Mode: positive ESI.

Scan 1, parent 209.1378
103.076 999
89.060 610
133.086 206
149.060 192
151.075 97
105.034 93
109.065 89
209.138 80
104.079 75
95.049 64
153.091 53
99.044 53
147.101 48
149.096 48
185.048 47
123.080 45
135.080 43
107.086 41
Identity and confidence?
Tentatively COCCOCCOCCOCCO (C9H20O5, [M+H]+). Estimated probability 0.54. RT 84 s.
Possible structures for C9H20O5 [M+H]+ (probability): COCCOCCOCCOCCO (0.54); something else (0.46)
Peak assignments: 89.060: C4H9O2+; 95.049: C6H7O+; 99.044: C5H7O2+; 103.076: C5H11O2+; 107.086: C8H11+; 109.065: C7H9O+; 133.086: C6H13O3+ (loss of C3H8O2); 147.101: C7H15O3+ (loss of C2H6O2); 209.138: C9H21O5+ (precursor)

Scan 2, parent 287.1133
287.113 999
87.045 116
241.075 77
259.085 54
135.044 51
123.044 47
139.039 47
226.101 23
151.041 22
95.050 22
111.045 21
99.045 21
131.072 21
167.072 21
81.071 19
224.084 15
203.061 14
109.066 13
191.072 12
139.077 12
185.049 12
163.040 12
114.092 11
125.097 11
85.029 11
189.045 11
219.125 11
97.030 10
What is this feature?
Tentative composition C13H19O7+. RT 86 s.

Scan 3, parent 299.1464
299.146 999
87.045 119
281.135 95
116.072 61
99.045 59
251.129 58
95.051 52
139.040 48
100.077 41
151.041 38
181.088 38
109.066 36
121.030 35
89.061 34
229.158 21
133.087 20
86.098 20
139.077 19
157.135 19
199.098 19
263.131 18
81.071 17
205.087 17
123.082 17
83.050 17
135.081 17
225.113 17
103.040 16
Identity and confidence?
Neutral losses: H2O to 281.135. No formula scored well. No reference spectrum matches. RT 85 s.

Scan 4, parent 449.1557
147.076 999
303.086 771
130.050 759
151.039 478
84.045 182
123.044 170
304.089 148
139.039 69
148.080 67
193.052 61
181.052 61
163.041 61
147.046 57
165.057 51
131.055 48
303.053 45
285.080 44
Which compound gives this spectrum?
Ion C21H25N2O9+, likely [M+H]+ of C21H24N2O9; structure open. Estimated probability 0.88. RT 83 s.
Possible structures for C21H24N2O9 [M+H]+ (probability): NC(=O)CCC(NCc1c(O)cc(O)c2c1OC(c1ccc(O)c(O)c1)C(O)C2)C(=O)O (in silico) (0.15); something else (0.85)
Peak assignments: 84.045: C4H6NO+; 123.044: C7H7O2+; 130.050: C5H8NO3+; 139.039: C7H7O3+; 147.076: C5H11N2O3+; 151.039: C8H7O3+; 303.086: C16H15O6+

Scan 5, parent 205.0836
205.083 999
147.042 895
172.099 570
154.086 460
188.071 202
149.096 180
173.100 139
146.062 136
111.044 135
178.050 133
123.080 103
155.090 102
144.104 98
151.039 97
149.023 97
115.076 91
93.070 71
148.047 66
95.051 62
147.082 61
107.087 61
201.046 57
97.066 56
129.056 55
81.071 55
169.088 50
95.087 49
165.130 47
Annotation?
Ion C10H14NaO3+, likely [M+Na]+ of C10H14O3; structure open. RT 81 s.

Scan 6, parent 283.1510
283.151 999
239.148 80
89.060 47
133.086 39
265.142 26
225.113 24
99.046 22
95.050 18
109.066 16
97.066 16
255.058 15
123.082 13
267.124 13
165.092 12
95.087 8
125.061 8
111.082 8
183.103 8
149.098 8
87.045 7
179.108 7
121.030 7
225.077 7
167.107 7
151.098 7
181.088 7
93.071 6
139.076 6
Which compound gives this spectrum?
Tentative composition C13H24NaO5+. This scan alone may not settle the call. RT 83 s.

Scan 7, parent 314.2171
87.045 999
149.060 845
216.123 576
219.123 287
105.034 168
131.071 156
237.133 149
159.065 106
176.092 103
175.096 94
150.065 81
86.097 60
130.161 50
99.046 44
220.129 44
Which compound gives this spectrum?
Tentative composition C13H32NO7+. This ion alone may not settle the call. Estimated probability 0.54. RT 83 s.
Peak assignments: 86.097: C5H12N+; 87.045: C4H7O2+; 105.034: C7H5O+; 131.071: C6H11O3+; 149.060: C9H9O2+; 159.065: C7H11O4+; 216.123: C10H18NO4+ (loss of C3H14O3); 219.123: C10H19O5+ (loss of C3H13NO2); 237.133: C10H21O6+ (loss of C3H11NO)

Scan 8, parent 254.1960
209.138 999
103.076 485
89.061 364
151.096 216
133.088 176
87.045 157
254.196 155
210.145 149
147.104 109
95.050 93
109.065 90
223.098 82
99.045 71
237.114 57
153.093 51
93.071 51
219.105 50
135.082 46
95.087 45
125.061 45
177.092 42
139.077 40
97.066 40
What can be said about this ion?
Ion C11H28NO5+, likely [M+NH4]+ of C11H24O5; structure open. This scan alone may not settle the call. Estimated probability 0.72. RT 83 s.
Peak assignments: 87.045: C4H7O2+; 95.050: C6H7O+; 103.076: C5H11O2+; 109.065: C7H9O+; 151.096: C6H15O4+; 209.138: C9H21O5+ (loss of C2H7N); 254.196: C11H28NO5+ (precursor)

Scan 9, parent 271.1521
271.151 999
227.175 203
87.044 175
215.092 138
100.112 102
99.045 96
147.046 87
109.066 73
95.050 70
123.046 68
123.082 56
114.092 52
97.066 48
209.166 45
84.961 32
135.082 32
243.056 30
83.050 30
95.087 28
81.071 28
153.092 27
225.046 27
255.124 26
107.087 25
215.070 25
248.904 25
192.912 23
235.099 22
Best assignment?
Small ions: 100.112 C6H14N+, 87.044 C4H7O2+. No formula scored well. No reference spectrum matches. RT 80 s.

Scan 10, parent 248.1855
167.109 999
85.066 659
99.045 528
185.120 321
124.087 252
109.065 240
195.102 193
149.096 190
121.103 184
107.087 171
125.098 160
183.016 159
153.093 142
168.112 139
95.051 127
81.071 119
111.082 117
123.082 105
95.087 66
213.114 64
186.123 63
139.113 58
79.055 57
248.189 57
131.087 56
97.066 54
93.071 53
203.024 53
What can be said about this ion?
Composition C12H26NO4+; not identified further. This scan alone may not settle the call. RT 84 s.

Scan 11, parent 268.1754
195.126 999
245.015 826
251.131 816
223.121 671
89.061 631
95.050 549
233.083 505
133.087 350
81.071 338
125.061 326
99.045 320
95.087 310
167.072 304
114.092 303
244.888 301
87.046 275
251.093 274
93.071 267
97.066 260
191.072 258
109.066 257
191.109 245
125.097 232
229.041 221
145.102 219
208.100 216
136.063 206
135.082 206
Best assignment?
Composition C11H26NO6+; not identified further. RT 78 s.

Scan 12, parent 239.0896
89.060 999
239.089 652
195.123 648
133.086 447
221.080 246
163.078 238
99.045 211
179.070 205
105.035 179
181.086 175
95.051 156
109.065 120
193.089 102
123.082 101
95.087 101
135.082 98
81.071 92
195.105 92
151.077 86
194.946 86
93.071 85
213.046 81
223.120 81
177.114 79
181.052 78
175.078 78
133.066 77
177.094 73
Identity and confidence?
Ion C10H16NaO5+, likely [M+Na]+ of C10H16O5; structure open. This scan alone may not settle the call. Estimated probability 0.81. RT 80 s.
Peak assignments: 89.060: C4H9O2+; 99.045: C5H7O2+; 109.065: C7H9O+; 133.086: C6H13O3+; 179.070: C10H11O3+ (loss of H5NaO2); 181.086: C10H13O3+ (loss of H3NaO2); 239.089: C10H16NaO5+ (precursor)

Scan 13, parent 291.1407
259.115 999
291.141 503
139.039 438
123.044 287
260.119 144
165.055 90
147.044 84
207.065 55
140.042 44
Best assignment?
Neutral losses: CH4O to 259.115. Small ions: 123.044 C7H7O2+. Candidate ion formulas, none certain: C11H24NaO7+ (71% of fragment height). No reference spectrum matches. RT 84 s.

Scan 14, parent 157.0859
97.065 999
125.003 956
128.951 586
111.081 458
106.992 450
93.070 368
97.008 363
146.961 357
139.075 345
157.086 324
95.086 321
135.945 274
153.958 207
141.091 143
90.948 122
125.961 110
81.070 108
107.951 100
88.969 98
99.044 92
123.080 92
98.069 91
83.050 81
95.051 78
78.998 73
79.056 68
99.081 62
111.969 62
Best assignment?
Ion C8H13O3+, likely [M+H]+ of C8H12O3; structure open. Some main peaks are unassigned, so the spectrum may be mixed. RT 78 s.

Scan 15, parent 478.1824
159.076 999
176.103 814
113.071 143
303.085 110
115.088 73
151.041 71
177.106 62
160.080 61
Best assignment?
Small ions: 159.076 C6H11N2O3+, 113.071 C5H9N2O+. No formula scored well. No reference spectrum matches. RT 76 s.

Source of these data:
Listed for the study as a whole: Homo sapiens, environmental samples
Mass spectrometer: Orbitrap (Q-Exactive)
Preparation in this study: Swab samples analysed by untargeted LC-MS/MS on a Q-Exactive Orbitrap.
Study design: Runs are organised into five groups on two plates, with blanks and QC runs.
Material: swab
Accession: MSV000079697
